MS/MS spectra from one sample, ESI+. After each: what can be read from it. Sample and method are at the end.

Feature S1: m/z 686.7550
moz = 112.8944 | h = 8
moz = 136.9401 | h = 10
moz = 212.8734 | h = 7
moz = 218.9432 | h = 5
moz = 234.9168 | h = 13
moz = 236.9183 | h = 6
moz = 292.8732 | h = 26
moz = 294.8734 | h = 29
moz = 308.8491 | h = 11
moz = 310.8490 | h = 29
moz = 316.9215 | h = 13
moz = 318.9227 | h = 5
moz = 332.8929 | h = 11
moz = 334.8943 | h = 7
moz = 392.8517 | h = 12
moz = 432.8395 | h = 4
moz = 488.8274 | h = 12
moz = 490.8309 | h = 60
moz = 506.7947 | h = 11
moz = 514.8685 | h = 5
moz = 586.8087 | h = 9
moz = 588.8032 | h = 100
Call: Reads as inorganic or metal-containing ion. (p = 0.80). Eluted at 0.4 min.

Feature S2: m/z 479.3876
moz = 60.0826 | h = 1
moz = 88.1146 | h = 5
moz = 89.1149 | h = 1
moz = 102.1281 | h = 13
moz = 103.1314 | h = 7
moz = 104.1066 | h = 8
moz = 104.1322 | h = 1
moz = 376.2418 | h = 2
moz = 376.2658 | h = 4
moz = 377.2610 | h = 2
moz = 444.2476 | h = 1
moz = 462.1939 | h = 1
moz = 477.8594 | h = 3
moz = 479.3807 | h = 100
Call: By mass alone: 104.1066 C5H14NO+, 102.1281 C6H16N+. No formula scored well. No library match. Eluted at 0.7 min.

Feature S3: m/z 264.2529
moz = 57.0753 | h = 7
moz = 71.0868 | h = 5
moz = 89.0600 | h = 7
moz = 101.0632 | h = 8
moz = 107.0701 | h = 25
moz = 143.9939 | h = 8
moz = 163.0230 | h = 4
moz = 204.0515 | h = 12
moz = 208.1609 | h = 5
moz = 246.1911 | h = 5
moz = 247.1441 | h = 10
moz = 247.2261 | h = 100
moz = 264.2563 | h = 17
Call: Losses from the precursor: NH3 to 247.2261. By mass alone: 107.0701 C4H11O3+. No formula scored well. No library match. Eluted at 1.3 min.

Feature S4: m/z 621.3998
moz = 367.1950 | h = 43 | id = C16H31O9+
moz = 522.3510 | h = 2
moz = 561.3040 | h = 3
moz = 619.4182 | h = 2
moz = 621.3964 | h = 100 | id = C30H62KO10+ (precursor)
Call: [M+K]+ of C30H62O10; a weak lead is Polidocanol, CCCCCCCCCCCCOCCOCCOCCOCCOCCOCCOCCOCCOCCO or something close to it. Likely class: Organooxygen compounds. Another ion of the same compound would help confirm this. (p = 0.56). Eluted at 1.7 min.

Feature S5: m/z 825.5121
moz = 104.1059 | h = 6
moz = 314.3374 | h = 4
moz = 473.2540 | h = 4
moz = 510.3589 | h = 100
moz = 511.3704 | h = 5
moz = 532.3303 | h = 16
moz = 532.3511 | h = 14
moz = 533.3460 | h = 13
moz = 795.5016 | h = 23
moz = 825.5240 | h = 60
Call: Losses from the precursor: CH2O to 795.5016. By mass alone: 104.1059 C5H14NO+. No formula scored well. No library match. Eluted at 2.0 min.

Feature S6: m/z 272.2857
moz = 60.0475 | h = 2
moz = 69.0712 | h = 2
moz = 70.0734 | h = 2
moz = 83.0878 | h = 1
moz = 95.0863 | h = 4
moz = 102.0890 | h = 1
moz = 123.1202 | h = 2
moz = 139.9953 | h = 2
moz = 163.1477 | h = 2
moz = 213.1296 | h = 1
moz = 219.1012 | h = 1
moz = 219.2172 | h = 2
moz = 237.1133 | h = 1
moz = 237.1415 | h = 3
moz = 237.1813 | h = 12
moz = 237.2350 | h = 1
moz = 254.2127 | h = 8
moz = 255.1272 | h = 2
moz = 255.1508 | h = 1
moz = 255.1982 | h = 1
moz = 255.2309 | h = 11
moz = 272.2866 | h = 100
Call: No formula scored well. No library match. Eluted at 2.6 min.

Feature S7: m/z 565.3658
moz = 149.0731 | h = 5 | id = C5H13N2OS+
moz = 175.1519 | h = 8 | id = C10H23S+
moz = 358.2714 | h = 11
moz = 435.3032 | h = 100 | id = C25H43N2O2S+
moz = 505.1469 | h = 10
moz = 547.3448 | h = 50
moz = 547.3727 | h = 17
Call: C31H53N2O5S+; most likely C31H52N2O5S as [M+H]+. No structure assigned. This scan alone may not settle the call. (p = 0.83). Eluted at 2.6 min.

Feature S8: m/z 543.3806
moz = 149.0726 | h = 10
moz = 336.2932 | h = 23
moz = 413.3185 | h = 100 | id = C23H45N2O2S+
moz = 439.2108 | h = 6
moz = 525.3777 | h = 56
moz = 543.3857 | h = 50 | id = C29H55N2O5S+ (precursor)
Call: Best ion formula, uncertain: C29H55N2O5S+. This scan alone may not settle the call. (p = 0.71). Eluted at 3.3 min.
Chance of each structure for C29H54N2O5S [M+H]+: CCCCCCCCC=CCCCCCCCC(=O)SCCNC(=O)CCNC(=O)C(O)C(C)(C)CO (in silico) (0.11); none of these (0.89)

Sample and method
Organism or sample type: Mus musculus
Treatment: control diet
Strain: C57BL/6
Material: dorsal root ganglia
Time: 16 weeks of age
Data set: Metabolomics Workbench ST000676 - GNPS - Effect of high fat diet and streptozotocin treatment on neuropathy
Tags: Metabolomics Workbench, ST000676, MS analysis
